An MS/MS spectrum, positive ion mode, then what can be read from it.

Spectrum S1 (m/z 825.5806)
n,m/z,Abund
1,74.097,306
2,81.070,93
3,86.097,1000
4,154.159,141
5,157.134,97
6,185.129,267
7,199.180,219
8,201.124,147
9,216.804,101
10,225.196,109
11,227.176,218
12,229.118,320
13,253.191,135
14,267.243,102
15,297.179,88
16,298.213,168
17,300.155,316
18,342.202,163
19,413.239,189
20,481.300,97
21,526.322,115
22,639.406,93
By mass alone: 157.134 C8H17N2O+, 154.159 C10H20N+, 86.097 C5H12N+. Possible markers: 86.097 (leucine or isoleucine immonium). No confident formula. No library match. RT = 7.5 min

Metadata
Source given for the study: environmental samples
Instrument: Q Exactive HF
Preparation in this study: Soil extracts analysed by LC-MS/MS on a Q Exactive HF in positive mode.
Run details: material: forest soil; method: positive mode LC-MS/MS, Q Exactive HF; setting: forest
Dataset: Tuebingen Forest Soil Meta-Metabolome
Repository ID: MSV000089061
